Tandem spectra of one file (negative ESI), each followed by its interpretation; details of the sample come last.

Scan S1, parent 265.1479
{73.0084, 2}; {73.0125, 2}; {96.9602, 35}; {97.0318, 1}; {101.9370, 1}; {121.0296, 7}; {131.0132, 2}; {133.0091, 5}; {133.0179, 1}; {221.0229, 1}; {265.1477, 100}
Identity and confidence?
[M-H]- of C12H26O4S; probably Dodecyl sulfate, CCCCCCCCCCCCOS(=O)(=O)O or a near isomer. Class: Organic sulfuric acids and derivatives. RT 643 s. CE 30.
Peaks: 265.1477 C12H25O4S- precursor | 96.9602 HO4S- | 73.0125 C3H5S-
Candidates for C12H26O4S [M-H]-, with the chance of each: 0.73 Dodecyl sulfate, CCCCCCCCCCCCOS(=O)(=O)O | 0.27 none of these

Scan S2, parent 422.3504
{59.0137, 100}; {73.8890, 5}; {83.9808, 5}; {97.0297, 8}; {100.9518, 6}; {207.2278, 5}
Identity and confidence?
Candidate ion formulas, none certain: C22H48NO6- (59% of fragment height). Under C22H48NO6-: fragment formulas: 97.0297 C5H5O2-, 59.0137 C2H3O2-. RT 645 s. CE 30.

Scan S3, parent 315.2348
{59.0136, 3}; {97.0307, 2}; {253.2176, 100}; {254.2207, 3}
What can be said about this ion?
Candidate ion formulas, none certain: C21H31O2- (66% of fragment height). If right, neutral C21H32O2, [M-H]-. RT 648 s. CE 30.

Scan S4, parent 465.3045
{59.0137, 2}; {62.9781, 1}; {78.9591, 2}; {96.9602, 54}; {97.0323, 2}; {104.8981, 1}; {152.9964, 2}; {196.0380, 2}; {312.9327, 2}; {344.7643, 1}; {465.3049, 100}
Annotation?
Candidate ion formulas, none certain: C27H45O4S- (47% of fragment height). RT 647 s. CE 30.

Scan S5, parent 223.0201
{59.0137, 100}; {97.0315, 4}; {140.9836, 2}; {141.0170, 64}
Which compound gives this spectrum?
Reads as salt cluster ion (C6H9O6Na2-). RT 648 s. CE 30.

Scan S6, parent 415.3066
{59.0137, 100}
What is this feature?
Tentative composition C23H43O6-. RT 647 s. CE 30.
Peaks: 59.0137 C2H3O2-

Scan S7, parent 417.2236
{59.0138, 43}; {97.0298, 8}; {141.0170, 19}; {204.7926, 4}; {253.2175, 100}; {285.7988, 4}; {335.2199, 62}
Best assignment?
Tentatively the lipid FA 20:4 (C20H32O2, [M+CF3COO]-). Another ion of the same compound would help confirm this. RT 648 s. CE 30.
Peaks: 253.2175 C16H29O2- | 59.0138 C2H3O2-

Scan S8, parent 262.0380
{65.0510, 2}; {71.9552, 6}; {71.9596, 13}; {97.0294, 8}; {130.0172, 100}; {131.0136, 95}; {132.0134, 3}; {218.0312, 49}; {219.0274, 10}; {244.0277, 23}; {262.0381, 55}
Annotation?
Reads as metal adduct ion. RT 647 s. CE 30.

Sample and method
Sample origin: Mus musculus
Acquired on: Thermo Q Exactive Plus Orbitrap
Preparation in this study: Cell pellets extracted with methyl-tert-butyl ether in HCl/methanol with SPLASH lipid standards; organic phase dried. Reversed-phase C18 LC (Vanquish Horizon), Q Exactive Plus, positive and negative modes, ddMS2.
Sample metadata: method: negative ionization, reversed phase lipidomics; time: 48 hours after transfection; strain: N2A Piezo1 knockout cell line; material: Neuro2A cells; chromatography: Reversed phase; Agilent InfinityLab Poroshell 120 EC-C18 (100 x 3mm,2.7um)
Dataset: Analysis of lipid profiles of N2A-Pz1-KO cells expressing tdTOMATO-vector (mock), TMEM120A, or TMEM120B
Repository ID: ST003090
